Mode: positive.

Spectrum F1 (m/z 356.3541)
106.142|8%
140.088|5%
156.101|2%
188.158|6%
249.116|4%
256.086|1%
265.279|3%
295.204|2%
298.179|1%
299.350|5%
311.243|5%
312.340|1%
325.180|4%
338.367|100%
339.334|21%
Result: Composition C22H46NO2+; not identified further. Much of the strong signal is not assigned to this ion. RT = 16.7 min

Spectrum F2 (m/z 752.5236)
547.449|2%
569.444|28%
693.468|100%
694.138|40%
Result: Ion formula probably C40H76NNaO8P+. A better scan would help confirm this. RT = 16.8 min

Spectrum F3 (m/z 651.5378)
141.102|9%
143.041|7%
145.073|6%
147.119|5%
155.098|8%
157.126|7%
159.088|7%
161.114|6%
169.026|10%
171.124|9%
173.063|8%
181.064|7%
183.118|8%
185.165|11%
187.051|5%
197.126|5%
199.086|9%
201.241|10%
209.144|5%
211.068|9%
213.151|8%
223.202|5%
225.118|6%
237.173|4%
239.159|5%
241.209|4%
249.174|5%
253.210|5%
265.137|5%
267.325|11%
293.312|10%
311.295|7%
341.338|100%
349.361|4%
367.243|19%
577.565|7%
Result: Ion formula probably C43H71O4+. A better scan would help confirm this. RT = 16.8 min

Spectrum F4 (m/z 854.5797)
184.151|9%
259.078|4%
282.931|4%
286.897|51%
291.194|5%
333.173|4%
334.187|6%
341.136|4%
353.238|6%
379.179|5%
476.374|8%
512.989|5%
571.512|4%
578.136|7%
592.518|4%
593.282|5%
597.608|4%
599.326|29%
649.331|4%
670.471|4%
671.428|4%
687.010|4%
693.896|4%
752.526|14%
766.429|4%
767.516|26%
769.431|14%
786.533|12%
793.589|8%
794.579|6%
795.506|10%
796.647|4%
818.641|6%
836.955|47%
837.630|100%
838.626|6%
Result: Ion formula probably C43H85NO13P+. A better scan would help confirm this. Much of the strong signal is not assigned to this ion. RT = 16.8 min

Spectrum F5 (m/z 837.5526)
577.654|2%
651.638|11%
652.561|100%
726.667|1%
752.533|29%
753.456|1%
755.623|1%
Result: Tentatively the lipid PI 34:1 (C43H81O13P, [M+H]+). Another ion of the same compound would help confirm this. RT = 16.9 min

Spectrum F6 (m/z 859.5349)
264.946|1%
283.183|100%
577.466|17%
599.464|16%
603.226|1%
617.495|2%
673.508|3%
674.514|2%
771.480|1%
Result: Ion formula probably C43H81NaO13P+. A better scan would help confirm this. RT = 16.9 min

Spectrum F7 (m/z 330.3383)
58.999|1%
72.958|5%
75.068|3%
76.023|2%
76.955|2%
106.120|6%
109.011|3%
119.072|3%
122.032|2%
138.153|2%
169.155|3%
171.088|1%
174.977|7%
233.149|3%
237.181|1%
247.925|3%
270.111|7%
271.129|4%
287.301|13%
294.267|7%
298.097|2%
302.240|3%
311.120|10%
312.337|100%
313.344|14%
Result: Ion formula probably C20H44NO2+. Much of the strong signal is not assigned to this ion. RT = 17.0 min

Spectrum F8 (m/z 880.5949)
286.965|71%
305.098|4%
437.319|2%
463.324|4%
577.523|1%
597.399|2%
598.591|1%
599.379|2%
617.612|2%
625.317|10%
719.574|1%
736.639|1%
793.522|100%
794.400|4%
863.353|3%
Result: Ion formula probably C45H87NO13P+. A better scan would help confirm this. RT = 17.0 min

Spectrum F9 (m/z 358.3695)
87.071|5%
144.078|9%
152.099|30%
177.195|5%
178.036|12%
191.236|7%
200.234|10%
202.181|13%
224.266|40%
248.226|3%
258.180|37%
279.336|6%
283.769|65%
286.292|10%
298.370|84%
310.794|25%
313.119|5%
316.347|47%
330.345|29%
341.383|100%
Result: Ion formula probably C22H48NO2+. Much of the strong signal is not assigned to this ion. RT = 17.0 min

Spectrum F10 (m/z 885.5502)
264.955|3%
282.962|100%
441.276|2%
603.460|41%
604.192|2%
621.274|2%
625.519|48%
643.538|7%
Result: Ion formula probably C45H83NaO13P+. A better scan would help confirm this. RT = 17.0 min

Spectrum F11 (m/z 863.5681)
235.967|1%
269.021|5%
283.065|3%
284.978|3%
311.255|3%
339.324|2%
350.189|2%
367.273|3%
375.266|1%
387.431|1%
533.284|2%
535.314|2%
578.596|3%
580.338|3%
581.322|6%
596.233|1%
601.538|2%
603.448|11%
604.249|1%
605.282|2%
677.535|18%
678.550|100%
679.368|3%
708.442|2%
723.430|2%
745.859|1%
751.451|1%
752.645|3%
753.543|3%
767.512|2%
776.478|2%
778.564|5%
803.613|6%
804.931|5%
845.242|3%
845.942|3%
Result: Ion formula probably C45H84O13P+. Another ion of the same compound would help confirm this. RT = 17.1 min

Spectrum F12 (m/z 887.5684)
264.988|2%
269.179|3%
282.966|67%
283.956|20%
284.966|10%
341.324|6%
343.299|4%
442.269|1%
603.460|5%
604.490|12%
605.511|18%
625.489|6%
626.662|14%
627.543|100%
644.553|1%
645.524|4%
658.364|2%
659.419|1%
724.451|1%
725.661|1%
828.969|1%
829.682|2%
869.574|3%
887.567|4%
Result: Ion formula probably C47H84O13P+. RT = 17.2 min

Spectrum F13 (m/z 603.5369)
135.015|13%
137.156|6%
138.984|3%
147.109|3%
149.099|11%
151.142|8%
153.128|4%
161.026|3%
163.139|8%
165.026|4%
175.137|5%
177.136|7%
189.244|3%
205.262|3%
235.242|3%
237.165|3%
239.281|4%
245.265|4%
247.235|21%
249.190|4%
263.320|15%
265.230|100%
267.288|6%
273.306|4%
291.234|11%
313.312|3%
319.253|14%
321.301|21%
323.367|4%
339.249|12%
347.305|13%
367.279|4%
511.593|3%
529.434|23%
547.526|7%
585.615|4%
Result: Ion formula probably C39H71O4+. A better scan would help confirm this. Much of the strong signal is not assigned to this ion. RT = 17.4 min

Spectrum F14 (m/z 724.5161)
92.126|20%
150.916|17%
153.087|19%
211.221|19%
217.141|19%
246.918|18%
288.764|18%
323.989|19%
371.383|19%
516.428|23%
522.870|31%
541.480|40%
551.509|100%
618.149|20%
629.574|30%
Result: Ion formula probably C37H75NO10P+. A better scan would help confirm this. RT = 17.5 min

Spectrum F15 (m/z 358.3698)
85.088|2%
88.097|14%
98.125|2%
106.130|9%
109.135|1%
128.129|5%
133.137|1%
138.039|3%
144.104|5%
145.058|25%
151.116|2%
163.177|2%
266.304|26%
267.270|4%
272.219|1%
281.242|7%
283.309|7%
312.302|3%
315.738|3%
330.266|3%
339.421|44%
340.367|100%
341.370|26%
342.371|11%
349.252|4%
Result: Ion formula probably C22H48NO2+. RT = 17.6 min

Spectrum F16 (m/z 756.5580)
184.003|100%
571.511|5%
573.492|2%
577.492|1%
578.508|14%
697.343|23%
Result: Ion formula probably C42H79NO8P+. A better scan would help confirm this. RT = 17.6 min

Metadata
Sample origin: Homo sapiens
Mass spectrometer: LTQ Orbitrap Velos
Time: 48 h
Treatment: viral protein orf10 plasmid
Strain: HEK293T
Material: cells
Data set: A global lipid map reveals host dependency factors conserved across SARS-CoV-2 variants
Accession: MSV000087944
